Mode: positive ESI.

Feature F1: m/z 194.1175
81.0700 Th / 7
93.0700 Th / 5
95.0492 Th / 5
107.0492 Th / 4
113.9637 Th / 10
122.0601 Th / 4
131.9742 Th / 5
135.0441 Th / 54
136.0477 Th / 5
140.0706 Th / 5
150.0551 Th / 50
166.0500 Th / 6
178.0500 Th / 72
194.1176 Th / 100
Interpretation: The ion is C11H16NO2+. Elutes at 4.7 min.
Assigned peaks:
- 81.0700 C6H9+
- 93.0700 C7H9+
- 95.0492 C6H7O+ loss of C5H9NO
- 107.0492 C7H7O+ loss of C4H9NO
- 122.0601 C7H8NO+ loss of C4H8O
- 135.0441 C8H7O2+ loss of C3H9N
- 140.0706 C7H10NO2+ loss of C4H6
- 150.0551 C8H8NO2+ loss of C3H8
- 194.1176 C11H16NO2+ (precursor)

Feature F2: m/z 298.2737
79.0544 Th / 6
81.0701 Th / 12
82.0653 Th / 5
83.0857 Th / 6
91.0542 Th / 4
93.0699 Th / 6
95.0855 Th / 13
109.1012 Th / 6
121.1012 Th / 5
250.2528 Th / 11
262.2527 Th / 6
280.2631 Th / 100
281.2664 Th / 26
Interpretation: A weak lead: SPB 18:2;O2, C18H35NO2, [M+H]+. Elutes at 4.9 min.
Assigned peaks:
- 79.0544 C6H7+
- 81.0701 C6H9+
- 82.0653 C5H8N+
- 83.0857 C6H11+
- 91.0542 C7H7+
- 93.0699 C7H9+
- 95.0855 C7H11+
- 109.1012 C8H13+
- 121.1012 C9H13+
- 250.2528 C17H32N+ loss of CH4O2
- 262.2527 C18H32N+ loss of 2 H2O
- 280.2631 C18H34NO+ loss of H2O

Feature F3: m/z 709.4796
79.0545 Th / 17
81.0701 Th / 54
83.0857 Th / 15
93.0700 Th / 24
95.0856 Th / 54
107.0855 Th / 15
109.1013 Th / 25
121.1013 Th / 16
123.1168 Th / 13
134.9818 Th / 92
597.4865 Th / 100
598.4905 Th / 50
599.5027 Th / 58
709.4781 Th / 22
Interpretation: The ion is C38H71NaO8P+. Likely class: Glycerophospholipids. Elutes at 5.5 min.
Assigned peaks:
- 79.0545 C6H7+
- 81.0701 C6H9+
- 83.0857 C6H11+
- 93.0700 C7H9+
- 95.0856 C7H11+
- 107.0855 C8H11+
- 109.1013 C8H13+
- 121.1013 C9H13+
- 123.1168 C9H15+
- 134.9818 CH5NaO4P+
- 599.5027 C37H68NaO4+
- 709.4781 C38H71NaO8P+ (precursor)

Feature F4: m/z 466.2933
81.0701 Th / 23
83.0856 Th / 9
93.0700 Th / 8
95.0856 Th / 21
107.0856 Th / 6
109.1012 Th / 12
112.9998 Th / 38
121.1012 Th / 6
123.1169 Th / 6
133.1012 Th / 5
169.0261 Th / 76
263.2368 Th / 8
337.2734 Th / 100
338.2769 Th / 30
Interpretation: [M+NH4]+ of C22H41O7P; a weak lead is CCCCCC=CCC=CCCCCCCCC(=O)OCC(O)COP(=O)(O)OC or something close to it. Likely class: Glycerophospholipids. Elutes at 5.3 min.
Structure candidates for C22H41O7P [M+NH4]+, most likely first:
- CCCCCC=CCC=CCCCCCCCC(=O)OCC(O)COP(=O)(O)OC 51%
- CCCCCC=CCC=CCCCCCCCC(=O)OC(CO)COP(=O)(O)OC (in silico) 4%
- not listed 45%
Assigned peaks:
- 81.0701 C6H9+
- 83.0856 C6H11+
- 93.0700 C7H9+
- 95.0856 C7H11+
- 107.0856 C8H11+
- 109.1012 C8H13+
- 112.9998 CH6O4P+
- 121.1012 C9H13+
- 123.1169 C9H15+
- 133.1012 C10H13+
- 169.0261 C4H10O5P+
- 263.2368 C18H31O+
- 337.2734 C21H37O3+

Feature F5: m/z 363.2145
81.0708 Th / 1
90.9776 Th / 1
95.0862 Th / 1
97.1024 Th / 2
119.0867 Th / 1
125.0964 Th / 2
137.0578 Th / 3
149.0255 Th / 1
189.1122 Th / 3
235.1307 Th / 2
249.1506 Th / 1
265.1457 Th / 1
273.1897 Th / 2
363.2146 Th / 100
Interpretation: Likely formula C19H32O5 ([M+Na]+, ion C19H32NaO5+). This scan alone may not settle the call. Elutes at 4.8 min.
Assigned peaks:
- 81.0708 C6H9+
- 95.0862 C7H11+
- 125.0964 C8H13O+
- 137.0578 C6H10NaO2+
- 189.1122 C9H17O4+
- 235.1307 C12H20NaO3+
- 363.2146 C19H32NaO5+ (precursor)

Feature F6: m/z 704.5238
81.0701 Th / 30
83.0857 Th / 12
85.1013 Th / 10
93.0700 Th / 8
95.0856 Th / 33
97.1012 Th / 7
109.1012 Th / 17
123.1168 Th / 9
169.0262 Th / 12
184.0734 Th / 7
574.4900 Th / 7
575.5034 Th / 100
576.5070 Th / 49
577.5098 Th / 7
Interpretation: Likely formula C38H71O8P ([M+NH4]+, ion C38H75NO8P+). Likely class: Glycerophospholipids. Elutes at 5.4 min.
Structure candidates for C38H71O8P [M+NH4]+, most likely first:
- CCCCCC=CCC=CCCCCCCCC(=O)OC(COC(=O)CCCCCCCCCCCCCCC)COP(=O)(O)OC 30%
- CCCCCC=CCC=CCCCCCCCC(=O)OCC(COP(=O)(O)OC)OC(=O)CCCCCCCCCCCCCCC (in silico) 4%
- not listed 66%
Assigned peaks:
- 81.0701 C6H9+
- 83.0857 C6H11+
- 85.1013 C6H13+
- 93.0700 C7H9+
- 95.0856 C7H11+
- 97.1012 C7H13+
- 109.1012 C8H13+
- 123.1168 C9H15+
- 169.0262 C4H10O5P+
- 184.0734 C5H15NO4P+
- 575.5034 C37H67O4+

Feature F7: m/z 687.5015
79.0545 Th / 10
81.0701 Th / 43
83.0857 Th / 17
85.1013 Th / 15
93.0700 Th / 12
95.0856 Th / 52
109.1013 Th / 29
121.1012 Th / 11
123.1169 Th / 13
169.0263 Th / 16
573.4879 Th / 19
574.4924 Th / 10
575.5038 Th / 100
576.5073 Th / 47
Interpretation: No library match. No confident formula. Low-mass fragments fit 123.1169 C9H15+, 121.1012 C9H13+, 109.1013 C8H13+, 95.0856 C7H11+, 93.0700 C7H9+, 85.1013 C6H13+, 83.0857 C6H11+, 81.0701 C6H9+, 79.0545 C6H7+. Elutes at 5.3 min.

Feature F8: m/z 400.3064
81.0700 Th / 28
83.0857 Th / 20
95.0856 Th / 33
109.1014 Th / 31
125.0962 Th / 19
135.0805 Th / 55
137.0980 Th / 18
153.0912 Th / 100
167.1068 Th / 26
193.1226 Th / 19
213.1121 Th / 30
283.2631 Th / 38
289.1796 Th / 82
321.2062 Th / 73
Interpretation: Likely formula C22H38O5 ([M+NH4]+, ion C22H42NO5+). Elutes at 5.3 min.
Assigned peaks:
- 81.0700 C6H9+
- 83.0857 C6H11+
- 95.0856 C7H11+
- 109.1014 C8H13+
- 125.0962 C8H13O+
- 135.0805 C9H11O+
- 153.0912 C9H13O2+
- 167.1068 C10H15O2+
- 193.1226 C12H17O2+
- 213.1121 C11H17O4+
- 283.2631 C18H35O2+

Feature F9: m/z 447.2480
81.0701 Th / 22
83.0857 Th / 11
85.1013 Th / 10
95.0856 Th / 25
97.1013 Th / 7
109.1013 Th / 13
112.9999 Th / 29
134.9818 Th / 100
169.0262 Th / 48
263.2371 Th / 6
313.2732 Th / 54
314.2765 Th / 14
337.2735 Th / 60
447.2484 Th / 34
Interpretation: [M+Na]+ of C20H41O7P; a weak lead is CCCCCCCCCCCCCCCC(=O)OCC(O)COP(=O)(O)OC or something close to it. Likely class: Glycerophospholipids. Elutes at 5.4 min.
Structure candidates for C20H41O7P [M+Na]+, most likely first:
- CCCCCCCCCCCCCCCC(=O)OCC(O)COP(=O)(O)OC 41%
- CCCCCCCCCCCCCCCC(=O)OC(CO)COP(=O)(O)OC (in silico) 3%
- not listed 56%
Assigned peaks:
- 81.0701 C6H9+
- 83.0857 C6H11+
- 85.1013 C6H13+
- 95.0856 C7H11+
- 97.1013 C7H13+
- 109.1013 C8H13+
- 134.9818 CH5NaO4P+
- 263.2371 C18H31O+
- 313.2732 C19H37O3+
- 447.2484 C20H41NaO7P+ (precursor)

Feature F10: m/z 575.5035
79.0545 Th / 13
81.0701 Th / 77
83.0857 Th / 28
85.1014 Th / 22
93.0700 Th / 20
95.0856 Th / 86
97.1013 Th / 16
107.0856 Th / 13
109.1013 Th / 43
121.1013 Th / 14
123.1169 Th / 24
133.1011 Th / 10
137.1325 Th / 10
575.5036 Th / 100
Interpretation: Ion formula probably C37H67O4+. Elutes at 5.3 min.
Assigned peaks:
- 79.0545 C6H7+
- 81.0701 C6H9+
- 83.0857 C6H11+
- 85.1014 C6H13+
- 93.0700 C7H9+
- 95.0856 C7H11+
- 97.1013 C7H13+
- 107.0856 C8H11+
- 109.1013 C8H13+
- 121.1013 C9H13+
- 123.1169 C9H15+
- 133.1011 C10H13+
- 137.1325 C10H17+
- 575.5036 C37H67O4+ (precursor)

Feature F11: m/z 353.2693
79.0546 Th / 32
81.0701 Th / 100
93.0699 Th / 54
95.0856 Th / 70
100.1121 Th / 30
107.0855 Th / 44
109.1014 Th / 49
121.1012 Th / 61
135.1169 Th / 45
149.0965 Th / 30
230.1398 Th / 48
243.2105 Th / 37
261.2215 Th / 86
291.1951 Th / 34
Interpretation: A weak lead: MG 18:3, C21H36O4, [M+H]+. Elutes at 4.9 min.
Assigned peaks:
- 79.0546 C6H7+
- 81.0701 C6H9+
- 93.0699 C7H9+
- 95.0856 C7H11+
- 107.0855 C8H11+
- 109.1014 C8H13+
- 121.1012 C9H13+
- 135.1169 C10H15+
- 149.0965 C10H13O+
- 243.2105 C18H27+
- 261.2215 C18H29O+ loss of C3H8O3
- 291.1951 C18H27O3+ loss of C3H10O

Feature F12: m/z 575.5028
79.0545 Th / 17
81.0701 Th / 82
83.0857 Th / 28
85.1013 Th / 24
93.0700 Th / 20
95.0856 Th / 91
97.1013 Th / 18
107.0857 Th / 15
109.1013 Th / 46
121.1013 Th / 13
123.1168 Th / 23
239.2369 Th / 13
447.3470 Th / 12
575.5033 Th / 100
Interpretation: Ion formula probably C37H67O4+. The call may need more than this one scan. Elutes at 5.4 min.
Assigned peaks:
- 79.0545 C6H7+
- 81.0701 C6H9+
- 83.0857 C6H11+
- 85.1013 C6H13+
- 93.0700 C7H9+
- 95.0856 C7H11+
- 97.1013 C7H13+
- 107.0857 C8H11+
- 109.1013 C8H13+
- 121.1013 C9H13+
- 123.1168 C9H15+
- 239.2369 C16H31O+
- 447.3470 C28H47O4+
- 575.5033 C37H67O4+ (precursor)

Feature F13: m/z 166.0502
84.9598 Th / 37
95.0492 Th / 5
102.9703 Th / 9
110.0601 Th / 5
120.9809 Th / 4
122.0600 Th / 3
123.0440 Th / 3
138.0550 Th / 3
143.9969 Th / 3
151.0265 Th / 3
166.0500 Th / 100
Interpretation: Likely calcium adduct ion: CaC2H12N3O3+. Elutes at 4.8 min.

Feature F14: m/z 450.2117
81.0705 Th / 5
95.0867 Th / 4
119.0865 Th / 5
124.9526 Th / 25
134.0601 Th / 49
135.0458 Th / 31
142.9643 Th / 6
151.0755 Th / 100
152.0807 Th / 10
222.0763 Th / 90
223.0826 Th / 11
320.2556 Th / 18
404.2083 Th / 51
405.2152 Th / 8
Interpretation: Ion formula probably C23H32NO8+. Elutes at 4.8 min.
Structure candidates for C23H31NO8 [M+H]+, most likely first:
- COc1ccc(CNCCc2ccc(OC3OC(CO)C(O)C(O)C3O)cc2)cc1OC 8%
- COc1ccc(CNCCc2cccc(OC3OC(CO)C(O)C(O)C3O)c2)cc1OC 4%
- not listed 88%
Assigned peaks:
- 81.0705 C6H9+
- 119.0865 C9H11+
- 134.0601 C8H8NO+
- 151.0755 C9H11O2+
- 222.0763 C11H12NO4+
- 404.2083 C22H30NO6+ loss of CH2O2

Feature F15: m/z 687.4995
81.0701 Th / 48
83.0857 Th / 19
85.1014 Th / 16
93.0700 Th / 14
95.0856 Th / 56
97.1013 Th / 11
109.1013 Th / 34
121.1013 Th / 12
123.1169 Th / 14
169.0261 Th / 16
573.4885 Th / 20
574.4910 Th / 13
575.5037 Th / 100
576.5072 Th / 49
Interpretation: Likely formula C38H71O8P ([M+H]+, ion C38H72O8P+). Likely class: Glycerophospholipids. Elutes at 5.4 min.
Structure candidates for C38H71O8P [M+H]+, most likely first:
- CCCCCC=CCC=CCCCCCCCC(=O)OC(COC(=O)CCCCCCCCCCCCCCC)COP(=O)(O)OC 21%
- CCCCCCCC=CCCCCCCCC(=O)OCC(COP(=O)(O)OC)OC(=O)CCCCCCCC=CCCCCCCC 5%
- not listed 74%
Assigned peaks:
- 81.0701 C6H9+
- 83.0857 C6H11+
- 85.1014 C6H13+
- 93.0700 C7H9+
- 95.0856 C7H11+
- 97.1013 C7H13+
- 109.1013 C8H13+
- 121.1013 C9H13+
- 123.1169 C9H15+
- 169.0261 C4H10O5P+
- 573.4885 C37H65O4+
- 575.5037 C37H67O4+

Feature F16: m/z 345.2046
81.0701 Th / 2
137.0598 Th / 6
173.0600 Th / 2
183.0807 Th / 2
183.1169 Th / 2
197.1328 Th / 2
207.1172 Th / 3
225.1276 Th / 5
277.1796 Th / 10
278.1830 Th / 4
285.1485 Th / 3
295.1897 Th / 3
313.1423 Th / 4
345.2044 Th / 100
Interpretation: Likely formula C19H30O4 ([M+Na]+, ion C19H30NaO4+). This scan alone may not settle the call. Elutes at 5.0 min.
Assigned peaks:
- 81.0701 C6H9+
- 137.0598 C8H9O2+
- 173.0600 C11H9O2+
- 183.0807 C13H11O+
- 183.1169 C14H15+
- 207.1172 C16H15+
- 225.1276 C16H17O+
- 277.1796 C17H25O3+ loss of C2H5NaO
- 295.1897 C17H27O4+ loss of C2H3Na
- 345.2044 C19H30NaO4+ (precursor)

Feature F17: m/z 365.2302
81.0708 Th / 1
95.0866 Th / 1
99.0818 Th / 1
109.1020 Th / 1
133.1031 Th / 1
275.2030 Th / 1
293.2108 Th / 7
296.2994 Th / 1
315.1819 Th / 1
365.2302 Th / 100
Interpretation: Likely formula C19H34O5 ([M+Na]+, ion C19H34NaO5+). Another ion of the same compound would help confirm this. Elutes at 4.9 min.
Assigned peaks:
- 81.0708 C6H9+
- 95.0866 C7H11+
- 109.1020 C8H13+
- 293.2108 C18H29O3+ loss of CH5NaO2
- 365.2302 C19H34NaO5+ (precursor)

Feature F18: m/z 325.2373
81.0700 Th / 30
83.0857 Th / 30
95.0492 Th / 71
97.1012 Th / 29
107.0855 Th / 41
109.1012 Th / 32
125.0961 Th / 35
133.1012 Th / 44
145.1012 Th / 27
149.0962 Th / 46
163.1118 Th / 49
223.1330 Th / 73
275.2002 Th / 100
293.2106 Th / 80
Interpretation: A weak lead: FA 18:3;O2 methyl ester, C19H32O4, [M+H]+. Elutes at 5.1 min.
Assigned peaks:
- 81.0700 C6H9+
- 83.0857 C6H11+
- 95.0492 C6H7O+
- 97.1012 C7H13+
- 107.0855 C8H11+
- 109.1012 C8H13+
- 125.0961 C8H13O+
- 133.1012 C10H13+
- 145.1012 C11H13+
- 149.0962 C10H13O+
- 163.1118 C11H15O+
- 223.1330 C13H19O3+
- 275.2002 C18H27O2+ loss of CH6O2
- 293.2106 C18H29O3+ loss of CH4O

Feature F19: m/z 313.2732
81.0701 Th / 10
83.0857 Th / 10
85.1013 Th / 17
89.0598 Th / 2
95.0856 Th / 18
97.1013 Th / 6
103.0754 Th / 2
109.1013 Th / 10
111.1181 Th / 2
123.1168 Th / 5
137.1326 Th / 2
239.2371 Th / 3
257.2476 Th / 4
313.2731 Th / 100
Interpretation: Probably MG 16:0, C19H38O4, as [M+H-H2O]+. Elutes at 5.5 min.
Assigned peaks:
- 81.0701 C6H9+
- 83.0857 C6H11+
- 85.1013 C6H13+
- 95.0856 C7H11+
- 97.1013 C7H13+
- 103.0754 C5H11O2+
- 109.1013 C8H13+
- 123.1168 C9H15+
- 137.1326 C10H17+
- 239.2371 C16H31O+ loss of C3H6O2
- 257.2476 C16H33O2+ loss of C3H4O
- 313.2731 C19H37O3+ (precursor)

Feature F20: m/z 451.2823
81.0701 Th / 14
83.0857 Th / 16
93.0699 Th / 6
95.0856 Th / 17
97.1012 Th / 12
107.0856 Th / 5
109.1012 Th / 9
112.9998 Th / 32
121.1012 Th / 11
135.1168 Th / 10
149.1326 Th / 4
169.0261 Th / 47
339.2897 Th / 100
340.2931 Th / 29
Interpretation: [M+H]+ of C22H43O7P; a weak lead is CCCCCCCCC=CCCCCCCCC(=O)OCC(O)COP(=O)(O)OC or something close to it. Likely class: Glycerophospholipids. Elutes at 5.5 min.
Structure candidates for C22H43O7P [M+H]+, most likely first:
- CCCCCCCCC=CCCCCCCCC(=O)OCC(O)COP(=O)(O)OC 63%
- CCCCCCCCC=CCCCCCCCC(=O)OC(CO)COP(=O)(O)OC 8%
- not listed 29%
Assigned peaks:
- 81.0701 C6H9+
- 83.0857 C6H11+
- 93.0699 C7H9+
- 95.0856 C7H11+
- 97.1012 C7H13+
- 107.0856 C8H11+
- 109.1012 C8H13+
- 112.9998 CH6O4P+
- 121.1012 C9H13+
- 135.1168 C10H15+
- 149.1326 C11H17+
- 169.0261 C4H10O5P+
- 339.2897 C21H39O3+

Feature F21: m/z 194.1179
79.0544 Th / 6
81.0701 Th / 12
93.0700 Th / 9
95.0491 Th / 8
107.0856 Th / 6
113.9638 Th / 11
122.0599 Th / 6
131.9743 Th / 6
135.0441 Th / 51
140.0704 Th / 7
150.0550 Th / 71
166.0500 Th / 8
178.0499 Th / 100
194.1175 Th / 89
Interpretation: The ion is C11H16NO2+. Elutes at 4.8 min.
Assigned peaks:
- 79.0544 C6H7+
- 81.0701 C6H9+
- 93.0700 C7H9+
- 95.0491 C6H7O+ loss of C5H9NO
- 107.0856 C8H11+ loss of C3H5NO2
- 122.0599 C7H8NO+ loss of C4H8O
- 135.0441 C8H7O2+ loss of C3H9N
- 140.0704 C7H10NO2+ loss of C4H6
- 150.0550 C8H8NO2+ loss of C3H8
- 194.1175 C11H16NO2+ (precursor)

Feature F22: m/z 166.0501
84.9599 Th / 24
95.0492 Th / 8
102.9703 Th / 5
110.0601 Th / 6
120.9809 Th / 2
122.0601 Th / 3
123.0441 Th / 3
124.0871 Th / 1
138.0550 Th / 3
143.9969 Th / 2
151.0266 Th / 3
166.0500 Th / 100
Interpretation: Likely calcium adduct ion: CaC2H12N3O3+. Elutes at 4.9 min.

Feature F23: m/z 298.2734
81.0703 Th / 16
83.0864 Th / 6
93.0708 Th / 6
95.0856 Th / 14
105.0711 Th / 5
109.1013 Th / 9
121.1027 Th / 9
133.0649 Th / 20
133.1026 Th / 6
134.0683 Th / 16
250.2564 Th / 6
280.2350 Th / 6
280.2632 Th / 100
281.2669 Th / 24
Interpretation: Likely formula C18H35NO2 ([M+H]+, ion C18H36NO2+). This scan alone may not settle the call. Elutes at 4.8 min.
Assigned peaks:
- 81.0703 C6H9+
- 83.0864 C6H11+
- 93.0708 C7H9+
- 95.0856 C7H11+
- 109.1013 C8H13+
- 280.2632 C18H34NO+ loss of H2O

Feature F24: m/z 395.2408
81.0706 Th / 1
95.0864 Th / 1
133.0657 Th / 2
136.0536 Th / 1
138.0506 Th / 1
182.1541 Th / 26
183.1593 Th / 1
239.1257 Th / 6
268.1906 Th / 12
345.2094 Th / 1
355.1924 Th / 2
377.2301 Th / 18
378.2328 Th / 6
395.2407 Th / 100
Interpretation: Ion formula probably C20H36NaO6+. This scan alone may not settle the call. Elutes at 4.8 min.

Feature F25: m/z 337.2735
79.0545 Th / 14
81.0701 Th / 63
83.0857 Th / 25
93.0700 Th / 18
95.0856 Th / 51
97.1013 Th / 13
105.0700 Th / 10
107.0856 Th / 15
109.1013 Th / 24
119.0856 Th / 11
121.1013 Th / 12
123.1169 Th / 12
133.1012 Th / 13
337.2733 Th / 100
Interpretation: A weak lead: MG 18:2, C21H38O4, [M+H-H2O]+. Elutes at 4.9 min.
Assigned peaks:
- 79.0545 C6H7+
- 81.0701 C6H9+
- 83.0857 C6H11+
- 93.0700 C7H9+
- 95.0856 C7H11+
- 97.1013 C7H13+
- 105.0700 C8H9+
- 107.0856 C8H11+
- 109.1013 C8H13+
- 119.0856 C9H11+
- 121.1013 C9H13+
- 123.1169 C9H15+
- 133.1012 C10H13+
- 337.2733 C21H37O3+ (precursor)

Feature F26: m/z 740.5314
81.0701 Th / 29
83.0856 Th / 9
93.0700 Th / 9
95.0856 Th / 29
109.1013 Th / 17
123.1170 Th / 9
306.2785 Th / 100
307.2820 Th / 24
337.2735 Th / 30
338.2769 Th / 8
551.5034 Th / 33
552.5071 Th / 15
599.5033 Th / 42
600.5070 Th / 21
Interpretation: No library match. No confident formula. Low-mass fragments fit 123.1170 C9H15+, 109.1013 C8H13+, 95.0856 C7H11+, 93.0700 C7H9+, 83.0856 C6H11+, 81.0701 C6H9+. Elutes at 5.4 min.

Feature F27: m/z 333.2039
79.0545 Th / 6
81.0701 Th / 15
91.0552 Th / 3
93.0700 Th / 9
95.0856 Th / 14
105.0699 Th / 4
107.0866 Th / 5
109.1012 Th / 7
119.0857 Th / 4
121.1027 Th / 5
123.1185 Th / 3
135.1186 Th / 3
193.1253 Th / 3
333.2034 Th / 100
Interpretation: Ion formula probably C18H30NaO4+. Elutes at 4.7 min.
Assigned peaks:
- 79.0545 C6H7+
- 81.0701 C6H9+
- 91.0552 C7H7+
- 93.0700 C7H9+
- 95.0856 C7H11+
- 105.0699 C8H9+
- 109.1012 C8H13+
- 119.0857 C9H11+
- 333.2034 C18H30NaO4+ (precursor)

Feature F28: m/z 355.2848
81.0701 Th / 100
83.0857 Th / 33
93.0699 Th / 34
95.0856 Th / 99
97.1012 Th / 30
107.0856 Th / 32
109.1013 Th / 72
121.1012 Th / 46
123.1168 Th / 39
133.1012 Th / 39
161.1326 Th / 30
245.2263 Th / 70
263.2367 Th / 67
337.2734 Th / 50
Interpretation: Likely formula C21H38O4 ([M+H]+, ion C21H39O4+). Elutes at 5.0 min.
Assigned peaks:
- 81.0701 C6H9+
- 83.0857 C6H11+
- 93.0699 C7H9+
- 95.0856 C7H11+
- 97.1012 C7H13+
- 107.0856 C8H11+
- 109.1013 C8H13+
- 121.1012 C9H13+
- 123.1168 C9H15+
- 133.1012 C10H13+
- 161.1326 C12H17+
- 245.2263 C18H29+
- 263.2367 C18H31O+ loss of C3H8O3
- 337.2734 C21H37O3+ loss of H2O

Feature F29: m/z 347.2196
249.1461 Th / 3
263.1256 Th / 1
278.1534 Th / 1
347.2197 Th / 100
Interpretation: Likely formula C19H32O4 ([M+Na]+, ion C19H32NaO4+). Elutes at 5.1 min.
Assigned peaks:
- 249.1461 C13H22NaO3+ loss of C6H10O
- 263.1256 C13H20NaO4+ loss of C6H12
- 347.2197 C19H32NaO4+ (precursor)

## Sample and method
Species: Zea mays with Bacillus subtilis
Acquired on: Q-Exactive
Preparation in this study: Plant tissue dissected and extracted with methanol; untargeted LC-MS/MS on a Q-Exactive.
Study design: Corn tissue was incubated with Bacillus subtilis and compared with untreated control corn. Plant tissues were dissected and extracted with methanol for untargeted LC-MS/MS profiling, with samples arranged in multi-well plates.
Treatment: Bacillus subtilis inoculation
Material: corn plant tissue
Extract: methanol
Title: Corn-Bacillus Interaction V
MassIVE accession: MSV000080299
